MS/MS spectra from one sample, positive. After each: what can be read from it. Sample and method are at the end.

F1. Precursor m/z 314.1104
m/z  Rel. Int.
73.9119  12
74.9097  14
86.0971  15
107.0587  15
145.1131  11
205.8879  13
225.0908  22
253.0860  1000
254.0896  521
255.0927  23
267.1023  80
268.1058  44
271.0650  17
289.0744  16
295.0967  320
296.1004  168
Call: Precursor loses H2O to 296.1004, C2H4O2 to 254.0896. Eluted at 264 s.

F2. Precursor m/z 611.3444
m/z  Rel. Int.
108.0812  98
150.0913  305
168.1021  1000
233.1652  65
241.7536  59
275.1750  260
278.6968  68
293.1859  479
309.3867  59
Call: Best ion formula, uncertain: C33H47N4O7+. This scan alone may not settle the call. Eluted at 269 s.
Peak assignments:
- m/z 293.1859 C16H25N2O3+
- m/z 275.1750 C16H23N2O2+
- m/z 233.1652 C14H21N2O+
- m/z 168.1021 C9H14NO2+
- m/z 150.0913 C9H12NO+
- m/z 108.0812 C7H10N+

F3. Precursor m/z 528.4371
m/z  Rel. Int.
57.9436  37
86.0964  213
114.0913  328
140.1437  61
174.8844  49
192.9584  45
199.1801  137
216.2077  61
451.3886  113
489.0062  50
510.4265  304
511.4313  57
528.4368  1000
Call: C29H58N3O5+; most likely C29H57N3O5 as [M+H]+. No structure assigned. Eluted at 261 s.
Peak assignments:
- m/z 528.4368 C29H58N3O5+ (precursor)
- m/z 510.4265 C29H56N3O4+ (loss of H2O)
- m/z 451.3886 C27H51N2O3+ (loss of C2H7NO2)
- m/z 216.2077 C11H26N3O+
- m/z 199.1801 C11H23N2O+
- m/z 140.1437 C9H18N+
- m/z 114.0913 C6H12NO+
- m/z 86.0964 C5H12N+

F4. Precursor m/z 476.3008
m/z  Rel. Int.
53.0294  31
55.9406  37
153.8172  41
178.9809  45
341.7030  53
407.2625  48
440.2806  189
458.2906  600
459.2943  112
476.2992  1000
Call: The ion is C27H42NO6+. This scan alone may not settle the call. Eluted at 267 s.
Structure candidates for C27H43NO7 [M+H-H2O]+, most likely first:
- Zygadenine, CC1CCC2N(C1)CC1C(C(O)C(O)C3(O)C1CC14OC5(O)C(O)CCC1(C)C5CCC34)C2(C)O: 10%
- not listed: 90%
Peak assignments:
- m/z 476.2992 C27H42NO6+ (precursor)
- m/z 458.2906 C27H40NO5+ (loss of H2O)
- m/z 440.2806 C27H38NO4+ (loss of 2 H2O)

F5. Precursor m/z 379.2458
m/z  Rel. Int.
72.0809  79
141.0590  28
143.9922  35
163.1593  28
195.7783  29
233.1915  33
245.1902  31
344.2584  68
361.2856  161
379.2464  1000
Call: Best ion formula, uncertain: C20H36NaO5+. This spectrum alone may not be enough to confirm it. Eluted at 275 s.

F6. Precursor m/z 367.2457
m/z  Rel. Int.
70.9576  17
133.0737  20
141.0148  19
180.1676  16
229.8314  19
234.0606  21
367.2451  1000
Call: The ion is C19H36NaO5+. This scan alone may not settle the call. Eluted at 272 s.

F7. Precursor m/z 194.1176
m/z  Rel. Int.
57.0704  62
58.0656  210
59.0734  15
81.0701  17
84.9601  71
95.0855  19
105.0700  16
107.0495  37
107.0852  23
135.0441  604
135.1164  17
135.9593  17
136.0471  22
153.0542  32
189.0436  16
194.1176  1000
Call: [M]+ of C11H16NO2; best candidate, uncertain: (4-carboxyphenyl)methyl-trimethylazanium, C[N+](C)(C)Cc1ccc(C(=O)O)cc1. Eluted at 279 s.
Structure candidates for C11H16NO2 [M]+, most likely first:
- (4-carboxyphenyl)methyl-trimethylazanium, C[N+](C)(C)Cc1ccc(C(=O)O)cc1: 55%
- (3-carboxyphenyl)methyl-trimethylazanium, C[N+](C)(C)Cc1cccc(C(=O)O)c1: 6%
- not listed: 39%
Peak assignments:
- m/z 194.1176 C11H16NO2+ (precursor)
- m/z 135.0441 C8H7O2+ (loss of C3H9N)
- m/z 107.0495 C7H7O+ (loss of C4H9NO)
- m/z 58.0656 C3H8N+ (loss of C8H8O2)
- m/z 57.0704 C4H9+ (loss of C7H7NO2)

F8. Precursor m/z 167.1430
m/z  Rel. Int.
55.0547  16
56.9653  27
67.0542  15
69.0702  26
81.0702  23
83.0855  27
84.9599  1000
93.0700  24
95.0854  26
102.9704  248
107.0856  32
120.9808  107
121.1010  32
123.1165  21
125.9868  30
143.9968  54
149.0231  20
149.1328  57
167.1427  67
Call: The ion is C11H19O+. Some main peaks are unassigned, so the spectrum may be mixed. Eluted at 254 s.

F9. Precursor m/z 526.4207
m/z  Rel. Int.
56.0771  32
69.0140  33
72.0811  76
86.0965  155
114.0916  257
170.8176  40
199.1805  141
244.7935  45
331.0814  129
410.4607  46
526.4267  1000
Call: Fragments with one fitting formula: 114.0916 C6H12NO+, 86.0965 C5H12N+, 72.0811 C4H10N+. Often a marker: 86.0965 (leucine or isoleucine immonium); isomers are possible. Candidate ion formulas, none certain: C29H56N3O5+ 0.20. Eluted at 257 s.

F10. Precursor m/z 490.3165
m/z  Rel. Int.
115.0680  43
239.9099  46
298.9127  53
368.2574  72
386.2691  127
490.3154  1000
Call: Best ion formula, uncertain: C28H44NO6+. Eluted at 268 s.

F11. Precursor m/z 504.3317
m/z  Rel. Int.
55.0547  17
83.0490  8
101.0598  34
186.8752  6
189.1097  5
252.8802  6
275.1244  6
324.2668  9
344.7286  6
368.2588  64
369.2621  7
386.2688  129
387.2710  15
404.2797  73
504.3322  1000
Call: C29H46NO6+; most likely C29H45NO6 as [M+H]+. No structure assigned. Eluted at 271 s.
Peak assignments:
- m/z 504.3322 C29H46NO6+ (precursor)
- m/z 404.2797 C24H38NO4+ (loss of C5H8O2)
- m/z 386.2688 C24H36NO3+ (loss of C5H10O3)
- m/z 368.2588 C24H34NO2+ (loss of C5H12O4)
- m/z 101.0598 C5H9O2+
- m/z 83.0490 C5H7O+
- m/z 55.0547 C4H7+

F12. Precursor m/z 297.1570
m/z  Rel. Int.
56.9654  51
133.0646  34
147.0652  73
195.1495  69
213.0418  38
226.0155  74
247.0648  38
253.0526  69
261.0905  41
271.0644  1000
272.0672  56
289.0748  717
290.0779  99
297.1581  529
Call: Probably not a sample metabolite as such: magnesium adduct ion, MgC9H27N3O4S+. Eluted at 262 s.

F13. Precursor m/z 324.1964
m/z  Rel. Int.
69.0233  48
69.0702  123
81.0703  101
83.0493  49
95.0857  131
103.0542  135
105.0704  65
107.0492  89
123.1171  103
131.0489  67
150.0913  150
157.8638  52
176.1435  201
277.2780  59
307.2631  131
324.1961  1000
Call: The ion is C21H26NO2+. This scan alone may not settle the call. Eluted at 264 s.
Peak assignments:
- m/z 324.1961 C21H26NO2+ (precursor)
- m/z 176.1435 C12H18N+ (loss of C9H8O2)
- m/z 150.0913 C9H12NO+ (loss of C12H14O)
- m/z 131.0489 C9H7O+ (loss of C12H19NO)
- m/z 123.1171 C9H15+
- m/z 107.0492 C7H7O+
- m/z 105.0704 C8H9+
- m/z 103.0542 C8H7+
- m/z 95.0857 C7H11+
- m/z 83.0493 C5H7O+
- m/z 81.0703 C6H9+
- m/z 69.0702 C5H9+

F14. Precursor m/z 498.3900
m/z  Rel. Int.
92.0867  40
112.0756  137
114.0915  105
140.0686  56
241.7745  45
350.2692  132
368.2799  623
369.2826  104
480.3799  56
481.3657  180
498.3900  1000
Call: C27H52N3O5+; most likely C27H51N3O5 as [M+H]+. No structure assigned. Eluted at 262 s.
Peak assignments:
- m/z 498.3900 C27H52N3O5+ (precursor)
- m/z 480.3799 C27H50N3O4+ (loss of H2O)
- m/z 368.2799 C21H38NO4+ (loss of C6H14N2O)
- m/z 350.2692 C21H36NO3+ (loss of C6H16N2O2)
- m/z 114.0915 C6H12NO+
- m/z 112.0756 C6H10NO+

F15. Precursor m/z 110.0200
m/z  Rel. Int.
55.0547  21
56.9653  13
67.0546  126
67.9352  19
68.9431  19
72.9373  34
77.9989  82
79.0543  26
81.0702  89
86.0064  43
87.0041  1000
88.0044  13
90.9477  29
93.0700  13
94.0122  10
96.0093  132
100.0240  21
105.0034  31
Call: Not annotated. Eluted at 274 s.

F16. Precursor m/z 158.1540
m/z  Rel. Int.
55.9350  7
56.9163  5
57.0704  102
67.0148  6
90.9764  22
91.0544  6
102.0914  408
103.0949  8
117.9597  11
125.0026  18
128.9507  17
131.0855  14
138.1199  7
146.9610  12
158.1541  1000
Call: C9H20NO+; most likely C9H19NO as [M+H]+. No structure assigned. This scan alone may not settle the call. Eluted at 274 s.
Structure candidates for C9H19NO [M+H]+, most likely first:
- 3-methyl-N-(2-methylpropyl)butanamide, CC(C)CNC(=O)CC(C)C: 4%
- N,N-dibutylformamide, CCCCN(C=O)CCCC: 4%
- N-(2-methylpropyl)pentanamide, CCCCC(=O)NCC(C)C: 4%
- not listed: 88%
Peak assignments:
- m/z 158.1541 C9H20NO+ (precursor)
- m/z 102.0914 C5H12NO+ (loss of C4H8)
- m/z 57.0704 C4H9+ (loss of C5H11NO)

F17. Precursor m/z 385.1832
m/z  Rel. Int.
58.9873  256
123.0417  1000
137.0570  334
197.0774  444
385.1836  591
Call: C17H30NaO8+; most likely C17H30O8 as [M+Na]+. No structure assigned. This scan alone may not settle the call. Eluted at 262 s.
Peak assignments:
- m/z 385.1836 C17H30NaO8+ (precursor)
- m/z 137.0570 C6H10NaO2+
- m/z 123.0417 C5H8NaO2+

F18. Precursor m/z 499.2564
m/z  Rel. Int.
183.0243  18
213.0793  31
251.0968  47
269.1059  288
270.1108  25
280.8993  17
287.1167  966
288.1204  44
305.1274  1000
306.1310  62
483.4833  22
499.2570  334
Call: Best ion formula, uncertain: C29H36N2NaO4+. This ion alone may not settle the call. Eluted at 270 s.
Peak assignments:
- m/z 499.2570 C29H36N2NaO4+ (precursor)
- m/z 287.1167 C17H16N2NaO+
- m/z 269.1059 C17H14N2Na+

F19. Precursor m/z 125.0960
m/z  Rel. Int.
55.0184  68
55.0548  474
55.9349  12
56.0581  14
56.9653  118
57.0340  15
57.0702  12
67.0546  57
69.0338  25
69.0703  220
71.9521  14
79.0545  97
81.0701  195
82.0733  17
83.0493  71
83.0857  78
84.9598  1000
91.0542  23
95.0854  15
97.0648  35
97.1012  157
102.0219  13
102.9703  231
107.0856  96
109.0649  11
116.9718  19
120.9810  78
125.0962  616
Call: C8H13O+; most likely C8H12O as [M+H]+. No structure assigned. Eluted at 271 s.

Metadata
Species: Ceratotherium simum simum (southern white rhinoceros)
Acquired on: Q Exactive
Material: feces
Health: healthy
Method: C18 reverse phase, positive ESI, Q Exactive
Setting: zoo
Extract: methanol-water (1:1)
Sex: female
Latitude and longitude as deposited: 32.88 N, 117.23 W
Study: SD Zoo - Rhino fecal samples 2019
Keywords: Rhino, fecal
